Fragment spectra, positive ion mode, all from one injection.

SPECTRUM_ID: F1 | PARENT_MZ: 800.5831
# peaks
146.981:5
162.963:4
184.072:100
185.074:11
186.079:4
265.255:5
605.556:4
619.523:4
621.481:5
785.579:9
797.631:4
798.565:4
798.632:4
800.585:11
Likely formula C44H82NO9P ([M+H]+, ion C44H83NO9P+). Class: Glycerophospholipids. Elutes at 9.5 min.
Peak formulas, by exact mass: m/z 605.556 C36H78O4P+ (C8H5NO5 lost) | m/z 800.585 precursor

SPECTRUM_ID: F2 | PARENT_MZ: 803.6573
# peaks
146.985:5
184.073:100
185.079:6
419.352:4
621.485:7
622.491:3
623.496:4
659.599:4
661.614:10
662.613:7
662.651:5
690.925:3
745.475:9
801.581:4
Tentative composition C45H92N2O7P+. This scan alone may not settle the call. Elutes at 8.8 min.
Peak formulas, by exact mass: m/z 621.485 C34H70O7P+ (C11H22N2 lost) | m/z 623.496 C34H72O7P+ (C11H20N2 lost) | m/z 662.613 C39H85NO4P+ (C6H7NO3 lost)

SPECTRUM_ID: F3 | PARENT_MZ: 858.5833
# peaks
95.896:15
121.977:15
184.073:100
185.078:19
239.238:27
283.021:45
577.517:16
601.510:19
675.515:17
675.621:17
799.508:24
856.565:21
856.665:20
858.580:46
Likely formula C46H84NO11P ([M+H]+, ion C46H85NO11P+). Elutes at 8.6 min.
Peak formulas, by exact mass: m/z 239.238 C16H31O+ | m/z 577.517 C37H69O4+ | m/z 799.508 C43H76O11P+ (C3H9N lost) | m/z 858.580 precursor

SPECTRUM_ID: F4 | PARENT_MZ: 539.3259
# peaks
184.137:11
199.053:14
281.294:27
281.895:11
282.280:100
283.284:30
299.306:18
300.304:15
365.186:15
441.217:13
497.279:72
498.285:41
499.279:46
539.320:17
Tentative composition C31H49NaO4P+. Another ion of the same compound would help confirm this. Elutes at 10.4 min.

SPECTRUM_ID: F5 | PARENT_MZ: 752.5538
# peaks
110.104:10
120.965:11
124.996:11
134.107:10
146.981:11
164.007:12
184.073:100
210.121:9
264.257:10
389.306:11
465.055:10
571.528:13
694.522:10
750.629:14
Tentative composition C43H79NO7P+. Elutes at 9.1 min.

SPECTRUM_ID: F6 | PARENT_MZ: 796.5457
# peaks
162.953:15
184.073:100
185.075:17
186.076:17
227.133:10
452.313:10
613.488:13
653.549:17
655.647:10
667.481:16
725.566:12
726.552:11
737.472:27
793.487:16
Likely formula C44H78NO9P ([M+H]+, ion C44H79NO9P+). Elutes at 10.0 min.
Peak formulas, by exact mass: m/z 452.313 C22H47NO6P+ | m/z 653.549 C43H73O4+ (CH6NO5P lost) | m/z 737.472 C41H70O9P+ (C3H9N lost)

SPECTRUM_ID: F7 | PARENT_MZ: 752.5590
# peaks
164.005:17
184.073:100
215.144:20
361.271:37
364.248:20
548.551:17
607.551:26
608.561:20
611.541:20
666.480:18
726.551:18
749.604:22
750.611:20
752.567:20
Tentative composition C43H79NO7P+. Class: Glycerophospholipids. Elutes at 10.0 min.
Peak formulas, by exact mass: m/z 361.271 C23H37O3+ | m/z 364.248 C21H34NO4+ | m/z 608.561 C38H74NO4+ (C5H5O3P lost) | m/z 611.541 C41H71O3+ (C2H8NO4P lost) | m/z 666.480 C38H69NO6P+ (C5H10O lost)

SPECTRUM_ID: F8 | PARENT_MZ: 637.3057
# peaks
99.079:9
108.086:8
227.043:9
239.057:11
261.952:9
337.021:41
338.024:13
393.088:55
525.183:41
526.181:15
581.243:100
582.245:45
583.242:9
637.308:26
Tentative composition C33H51O8P2+. Elutes at 8.7 min.
Chance of each structure for C33H50O8P2 [M+H]+: CC(C)(C)c1ccc(OP2(=O)OCC3(CO2)COP(=O)(Oc2ccc(C(C)(C)C)cc2C(C)(C)C)OC3)c(C(C)(C)C)c1, p=0.47 | none of these, p=0.53
Peak formulas, by exact mass: m/z 99.079 C6H11O+ | m/z 393.088 C15H23O8P2+ | m/z 525.183 C25H35O8P2+ (C8H16 lost) | m/z 581.243 C29H43O8P2+ (C4H8 lost) | m/z 637.308 precursor

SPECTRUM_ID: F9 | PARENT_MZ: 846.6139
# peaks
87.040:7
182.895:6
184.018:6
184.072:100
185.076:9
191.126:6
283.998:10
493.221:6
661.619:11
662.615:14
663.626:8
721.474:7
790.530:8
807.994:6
Tentatively the lipid PS 40:1 (C46H88NO10P, [M+H]+). This scan alone may not settle the call. Elutes at 9.4 min.
Peak formulas, by exact mass: m/z 191.126 C9H19O4+ | m/z 493.221 C22H38O10P+ | m/z 661.619 C40H86O4P+ (C6H3NO6 lost) | m/z 662.615 C39H85NO4P+ (C7H4O6 lost) | m/z 663.626 C43H83O4+ (C3H6NO6P lost)

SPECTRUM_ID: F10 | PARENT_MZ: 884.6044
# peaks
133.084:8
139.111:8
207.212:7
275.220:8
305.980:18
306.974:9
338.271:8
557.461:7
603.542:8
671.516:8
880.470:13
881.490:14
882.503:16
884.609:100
Likely the lipid Hex2Cer 34:1;O2 (C46H87NO13, [M+Na]+). Another ion of the same compound would help confirm this. Elutes at 10.4 min.
Peak formulas, by exact mass: m/z 139.111 C9H15O+ | m/z 275.220 C15H31O4+ | m/z 338.271 C20H36NO3+ | m/z 671.516 C40H72NaO6+ | m/z 884.609 precursor

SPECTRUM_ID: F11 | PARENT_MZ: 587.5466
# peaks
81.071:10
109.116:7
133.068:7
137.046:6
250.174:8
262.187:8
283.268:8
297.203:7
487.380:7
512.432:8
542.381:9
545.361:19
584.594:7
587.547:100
Tentative composition C36H72N2NaO2+. Another ion of the same compound would help confirm this. Elutes at 10.3 min.

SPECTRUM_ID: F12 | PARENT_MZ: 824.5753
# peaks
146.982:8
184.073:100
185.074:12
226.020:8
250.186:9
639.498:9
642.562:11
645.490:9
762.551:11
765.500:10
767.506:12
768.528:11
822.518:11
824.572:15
Likely the lipid PC 38:5;O (C46H82NO9P, [M+H]+). Elutes at 9.0 min.
Peak formulas, by exact mass: m/z 146.982 C4H4O4P+ | m/z 765.500 C43H74O9P+ (C3H9N lost) | m/z 824.572 precursor

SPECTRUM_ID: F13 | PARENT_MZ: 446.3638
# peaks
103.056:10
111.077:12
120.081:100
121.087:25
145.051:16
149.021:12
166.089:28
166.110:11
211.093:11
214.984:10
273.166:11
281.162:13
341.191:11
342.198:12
Likely formula C28H47NO3 ([M+H]+, ion C28H48NO3+). Elutes at 9.8 min.

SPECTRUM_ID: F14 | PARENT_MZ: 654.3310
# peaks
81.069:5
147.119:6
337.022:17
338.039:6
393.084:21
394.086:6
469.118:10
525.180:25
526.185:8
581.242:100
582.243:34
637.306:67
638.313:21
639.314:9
Tentative composition C33H54NO8P2+. The call may need more than this one scan. Elutes at 8.7 min.
Chance of each structure for C33H50O8P2 [M+NH4]+: CC(C)(C)c1ccc(OP2(=O)OCC3(CO2)COP(=O)(Oc2ccc(C(C)(C)C)cc2C(C)(C)C)OC3)c(C(C)(C)C)c1, p=0.30 | none of these, p=0.70
Peak formulas, by exact mass: m/z 81.069 C6H9+ | m/z 393.084 C15H23O8P2+ | m/z 469.118 C21H27O8P2+ (C12H27N lost) | m/z 525.180 C25H35O8P2+ (C8H19N lost) | m/z 581.242 C29H43O8P2+ (C4H11N lost) | m/z 637.306 C33H51O8P2+ (NH3 lost)

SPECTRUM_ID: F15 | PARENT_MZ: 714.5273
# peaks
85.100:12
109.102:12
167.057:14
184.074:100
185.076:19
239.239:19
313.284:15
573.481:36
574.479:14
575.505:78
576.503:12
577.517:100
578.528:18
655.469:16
By mass alone: 85.100 C6H13+. Elutes at 9.6 min.

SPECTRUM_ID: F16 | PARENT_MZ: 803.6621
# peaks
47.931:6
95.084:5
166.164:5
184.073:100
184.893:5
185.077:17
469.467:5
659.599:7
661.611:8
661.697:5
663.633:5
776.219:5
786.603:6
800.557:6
Tentative composition C45H92N2O7P+. Elutes at 8.3 min.
Peak formulas, by exact mass: m/z 95.084 C7H11+ | m/z 469.467 C29H61N2O2+ | m/z 661.697 C44H89N2O+ (CH3O6P lost)

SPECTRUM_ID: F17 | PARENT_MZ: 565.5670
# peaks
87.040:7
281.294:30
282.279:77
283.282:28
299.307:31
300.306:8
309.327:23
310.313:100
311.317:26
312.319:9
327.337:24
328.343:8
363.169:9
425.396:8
Ion formula C36H73N2O2+; adduct and structure open. Class: Fatty Acyls. This scan alone may not settle the call. Elutes at 10.4 min.
Peak formulas, by exact mass: m/z 281.294 C18H37N2+ | m/z 282.279 C18H36NO+ | m/z 299.307 C18H39N2O+ | m/z 309.327 C20H41N2+ | m/z 327.337 C20H43N2O+

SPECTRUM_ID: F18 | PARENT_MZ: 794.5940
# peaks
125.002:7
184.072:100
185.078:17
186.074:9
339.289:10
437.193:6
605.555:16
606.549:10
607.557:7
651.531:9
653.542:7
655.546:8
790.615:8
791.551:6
Tentatively the lipid PC 34:0;O2 (C42H84NO10P, [M+H]+). Elutes at 9.3 min.
Peak formulas, by exact mass: m/z 339.289 C21H39O3+ | m/z 651.531 C36H76O7P+ (C6H9NO3 lost) | m/z 653.542 C36H78O7P+ (C6H7NO3 lost)

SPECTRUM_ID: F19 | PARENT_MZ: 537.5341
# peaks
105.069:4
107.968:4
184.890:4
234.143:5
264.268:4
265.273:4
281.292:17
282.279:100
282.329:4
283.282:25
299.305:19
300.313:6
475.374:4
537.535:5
[M+H]+ of C34H68N2O2; a weak lead is N-[2-(hexadecanoylamino)ethyl]hexadecanamide, CCCCCCCCCCCCCCCC(=O)NCCNC(=O)CCCCCCCCCCCCCCC or something close to it. Class: Fatty Acyls. Elutes at 10.4 min.
Chance of each structure for C34H68N2O2 [M+H]+: N-[2-(hexadecanoylamino)ethyl]hexadecanamide, CCCCCCCCCCCCCCCC(=O)NCCNC(=O)CCCCCCCCCCCCCCC, p=0.62 | none of these, p=0.38
Peak formulas, by exact mass: m/z 105.069 C8H9+ | m/z 264.268 C18H34N+ | m/z 281.292 C18H37N2+ | m/z 282.279 C18H36NO+ | m/z 299.305 C18H39N2O+ | m/z 537.535 precursor

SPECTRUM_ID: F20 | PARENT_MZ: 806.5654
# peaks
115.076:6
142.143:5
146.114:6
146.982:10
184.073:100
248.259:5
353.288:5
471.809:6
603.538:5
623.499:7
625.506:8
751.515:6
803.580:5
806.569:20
Likely formula C46H80NO8P ([M+H]+, ion C46H81NO8P+). Class: Glycerophospholipids. Elutes at 10.0 min.
Peak formulas, by exact mass: m/z 115.076 C6H11O2+ | m/z 806.569 precursor

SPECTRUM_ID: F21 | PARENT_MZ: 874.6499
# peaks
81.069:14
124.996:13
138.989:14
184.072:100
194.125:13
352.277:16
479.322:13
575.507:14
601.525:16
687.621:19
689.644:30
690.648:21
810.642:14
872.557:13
Likely the lipid PS 42:1 (C48H92NO10P, [M+H]+). Elutes at 8.8 min.
Peak formulas, by exact mass: m/z 81.069 C6H9+ | m/z 689.644 C45H85O4+ (C3H8NO6P lost) | m/z 690.648 C41H89NO4P+ (C7H4O6 lost)

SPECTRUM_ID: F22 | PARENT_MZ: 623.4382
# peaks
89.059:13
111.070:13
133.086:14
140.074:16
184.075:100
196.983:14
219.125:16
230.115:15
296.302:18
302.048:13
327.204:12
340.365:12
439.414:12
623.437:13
Likely the lipid PC 23:1 (C31H60NO8P, [M+NH4]+). Elutes at 8.5 min.
Peak formulas, by exact mass: m/z 230.115 C7H21NO5P+ | m/z 623.437 precursor

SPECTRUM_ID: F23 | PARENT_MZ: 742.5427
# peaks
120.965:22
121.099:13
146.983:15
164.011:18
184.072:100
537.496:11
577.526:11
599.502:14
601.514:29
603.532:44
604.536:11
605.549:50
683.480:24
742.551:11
Tentative composition C41H77NO8P+. Elutes at 9.0 min.
Peak formulas, by exact mass: m/z 146.983 C4H4O4P+ | m/z 164.011 C4H7NO4P+ | m/z 599.502 C39H67O4+ (C2H10NO4P lost) | m/z 601.514 C39H69O4+ (C2H8NO4P lost) | m/z 603.532 C39H71O4+ (C2H6NO4P lost) | m/z 605.549 C39H73O4+ (C2H4NO4P lost)

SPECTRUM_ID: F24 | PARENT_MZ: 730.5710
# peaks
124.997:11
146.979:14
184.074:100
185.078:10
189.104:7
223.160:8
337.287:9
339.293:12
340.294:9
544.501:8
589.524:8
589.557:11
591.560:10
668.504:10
Tentative composition C41H81NO7P+. Elutes at 8.8 min.
Peak formulas, by exact mass: m/z 589.557 C39H73O3+ (C2H8NO4P lost) | m/z 668.504 C38H71NO6P+ (C3H10O lost)

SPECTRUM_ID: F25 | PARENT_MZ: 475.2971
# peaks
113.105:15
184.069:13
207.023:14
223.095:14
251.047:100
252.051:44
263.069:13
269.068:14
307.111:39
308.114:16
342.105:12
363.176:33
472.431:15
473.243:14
Tentative composition C28H44O4P+. Elutes at 8.3 min.

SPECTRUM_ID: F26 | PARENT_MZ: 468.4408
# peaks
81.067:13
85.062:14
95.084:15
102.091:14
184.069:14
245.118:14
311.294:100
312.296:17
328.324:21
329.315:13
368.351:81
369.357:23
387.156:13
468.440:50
Tentative composition C29H58NO3+. Elutes at 8.3 min.
Chance of each structure for C29H57NO3 [M+H]+: CCCCCCCCCCCCCCCCCC(=O)OCCN1C(C)(C)CC(O)CC1(C)C, p=0.19 | none of these, p=0.81
Peak formulas, by exact mass: m/z 95.084 C7H11+ | m/z 102.091 C5H12NO+ | m/z 311.294 C20H39O2+ (C9H19NO lost) | m/z 368.351 C23H46NO2+ (C6H12O lost) | m/z 468.440 precursor

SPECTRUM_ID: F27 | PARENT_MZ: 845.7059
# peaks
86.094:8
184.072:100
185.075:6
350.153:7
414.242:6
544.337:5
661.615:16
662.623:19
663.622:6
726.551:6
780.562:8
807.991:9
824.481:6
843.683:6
Tentatively the lipid PC O-40:2 (C48H94NO7P, [M+NH4]+). Elutes at 8.8 min.
Peak formulas, by exact mass: m/z 661.615 C43H81O4+ (C5H17N2O3P lost)

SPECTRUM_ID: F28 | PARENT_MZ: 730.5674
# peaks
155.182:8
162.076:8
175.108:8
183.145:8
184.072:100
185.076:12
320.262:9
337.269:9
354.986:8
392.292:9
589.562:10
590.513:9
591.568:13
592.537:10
Tentative composition C41H81NO7P+. Elutes at 8.3 min.
Peak formulas, by exact mass: m/z 162.076 C6H12NO4+ | m/z 589.562 C36H78O3P+ (C5H3NO4 lost) | m/z 590.513 C37H68NO4+ (C4H13O3P lost) | m/z 591.568 C39H75O3+ (C2H6NO4P lost) | m/z 592.537 C34H75NO4P+ (C7H6O3 lost)

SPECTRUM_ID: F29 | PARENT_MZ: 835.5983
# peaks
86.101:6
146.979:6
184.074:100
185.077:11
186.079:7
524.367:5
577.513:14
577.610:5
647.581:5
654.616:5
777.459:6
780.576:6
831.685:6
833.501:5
Tentative composition C47H84N2O8P+. Elutes at 9.5 min.
Peak formulas, by exact mass: m/z 524.367 C26H55NO7P+ | m/z 654.616 C44H80NO2+ (C3H4NO6P lost)

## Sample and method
Organism listed for the study: Homo sapiens
Mass spectrometer: maXis
Preparation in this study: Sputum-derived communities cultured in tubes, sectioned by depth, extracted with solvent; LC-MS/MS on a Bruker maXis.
Material: sputum culture section
Treatment: tobramycin
Project: 3D WinCF Tubes
Accession: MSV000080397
